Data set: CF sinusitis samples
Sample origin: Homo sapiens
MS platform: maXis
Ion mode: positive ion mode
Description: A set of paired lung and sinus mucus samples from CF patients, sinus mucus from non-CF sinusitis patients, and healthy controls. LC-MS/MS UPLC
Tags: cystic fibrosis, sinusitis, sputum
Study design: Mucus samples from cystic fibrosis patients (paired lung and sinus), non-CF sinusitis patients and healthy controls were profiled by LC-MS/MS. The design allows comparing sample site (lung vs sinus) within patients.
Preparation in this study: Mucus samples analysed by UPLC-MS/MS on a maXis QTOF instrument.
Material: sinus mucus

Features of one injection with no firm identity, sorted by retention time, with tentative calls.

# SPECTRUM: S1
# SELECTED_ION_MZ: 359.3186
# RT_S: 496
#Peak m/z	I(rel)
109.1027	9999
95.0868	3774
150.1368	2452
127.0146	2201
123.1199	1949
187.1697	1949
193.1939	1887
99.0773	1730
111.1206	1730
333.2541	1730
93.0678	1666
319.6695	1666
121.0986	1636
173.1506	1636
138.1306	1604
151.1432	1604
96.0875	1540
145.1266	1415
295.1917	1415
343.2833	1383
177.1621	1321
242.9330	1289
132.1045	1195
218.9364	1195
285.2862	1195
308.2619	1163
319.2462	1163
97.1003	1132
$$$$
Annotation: The ion is C21H43O4+. Some main peaks are unassigned, so the spectrum may be mixed.

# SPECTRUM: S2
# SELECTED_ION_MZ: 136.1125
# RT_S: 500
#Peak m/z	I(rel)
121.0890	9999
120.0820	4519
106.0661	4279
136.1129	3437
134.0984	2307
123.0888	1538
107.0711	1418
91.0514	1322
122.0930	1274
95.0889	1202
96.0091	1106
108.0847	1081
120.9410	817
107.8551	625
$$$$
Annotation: The ion is C9H14N+. A better scan would help confirm this.
Assigned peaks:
- m/z 136.1129 C9H14N+ precursor
- m/z 121.0890 C8H11N+•
- m/z 120.0820 C8H10N+ loss of CH4
- m/z 106.0661 C7H8N+ loss of C2H6

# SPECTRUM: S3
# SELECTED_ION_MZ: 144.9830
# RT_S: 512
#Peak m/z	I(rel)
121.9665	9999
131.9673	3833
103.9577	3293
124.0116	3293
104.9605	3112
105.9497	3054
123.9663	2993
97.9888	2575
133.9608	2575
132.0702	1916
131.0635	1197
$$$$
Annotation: Likely inorganic or metal-containing ion.

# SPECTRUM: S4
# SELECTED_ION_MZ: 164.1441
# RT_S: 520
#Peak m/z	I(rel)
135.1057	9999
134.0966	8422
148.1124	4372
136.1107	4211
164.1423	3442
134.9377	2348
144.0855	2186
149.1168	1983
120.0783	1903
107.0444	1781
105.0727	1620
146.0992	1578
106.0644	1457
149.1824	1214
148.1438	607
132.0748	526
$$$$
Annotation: Likely formula C11H17N ([M+H]+, ion C11H18N+). A better scan would help confirm this.
Assigned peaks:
- m/z 164.1423 C11H18N+ precursor
- m/z 148.1124 C10H14N+ loss of CH4
- m/z 135.1057 C9H13N+•
- m/z 134.0966 C9H12N+ loss of C2H6

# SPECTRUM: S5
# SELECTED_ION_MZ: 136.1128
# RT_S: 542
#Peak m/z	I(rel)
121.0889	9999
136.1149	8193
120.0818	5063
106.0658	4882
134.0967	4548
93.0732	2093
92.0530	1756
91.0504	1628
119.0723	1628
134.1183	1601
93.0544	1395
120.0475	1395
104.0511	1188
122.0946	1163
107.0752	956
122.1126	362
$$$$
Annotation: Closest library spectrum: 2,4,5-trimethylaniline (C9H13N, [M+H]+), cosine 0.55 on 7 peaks; too weak to name it. Tentative formulas, best first: C9H14N+ (score 0.81, explains 43%). If right, neutral C9H13N, [M+H]+. Assuming C9H14N+: peaks explained: 120.0818 C8H10N+, 106.0658 C7H8N+.

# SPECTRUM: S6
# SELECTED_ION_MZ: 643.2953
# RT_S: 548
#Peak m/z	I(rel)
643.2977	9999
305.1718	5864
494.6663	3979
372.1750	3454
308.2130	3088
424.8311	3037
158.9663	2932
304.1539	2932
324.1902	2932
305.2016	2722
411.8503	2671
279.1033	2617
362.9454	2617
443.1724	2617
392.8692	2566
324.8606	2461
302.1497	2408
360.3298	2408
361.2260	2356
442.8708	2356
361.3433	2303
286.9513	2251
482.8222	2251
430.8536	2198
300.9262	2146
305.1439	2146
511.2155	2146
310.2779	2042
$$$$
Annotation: Ion formula probably C33H50NaO7P2+. This ion alone may not settle the call.

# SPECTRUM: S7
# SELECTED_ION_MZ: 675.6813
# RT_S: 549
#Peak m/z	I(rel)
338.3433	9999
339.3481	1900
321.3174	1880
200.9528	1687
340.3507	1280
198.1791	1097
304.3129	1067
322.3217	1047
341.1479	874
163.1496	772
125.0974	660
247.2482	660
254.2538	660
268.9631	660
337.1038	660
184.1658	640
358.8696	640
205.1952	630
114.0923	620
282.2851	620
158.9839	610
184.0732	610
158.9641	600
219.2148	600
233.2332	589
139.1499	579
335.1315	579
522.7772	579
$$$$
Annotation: Ion formula probably C44H87N2O2+.
Assigned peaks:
- m/z 338.3433 C22H44NO+
- m/z 321.3174 C22H41O+
- m/z 205.1952 C15H25+
- m/z 163.1496 C12H19+
- m/z 125.0974 C8H13O+
- m/z 114.0923 C6H12NO+

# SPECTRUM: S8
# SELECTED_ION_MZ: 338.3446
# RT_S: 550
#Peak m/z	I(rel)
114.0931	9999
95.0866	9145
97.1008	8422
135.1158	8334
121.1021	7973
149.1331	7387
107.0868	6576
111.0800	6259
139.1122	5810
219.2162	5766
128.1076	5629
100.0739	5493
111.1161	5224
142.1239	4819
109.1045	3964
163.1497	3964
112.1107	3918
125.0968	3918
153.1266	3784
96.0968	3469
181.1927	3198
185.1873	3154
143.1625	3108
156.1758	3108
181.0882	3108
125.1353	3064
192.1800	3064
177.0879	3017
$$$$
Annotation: The ion is C22H44NO+.
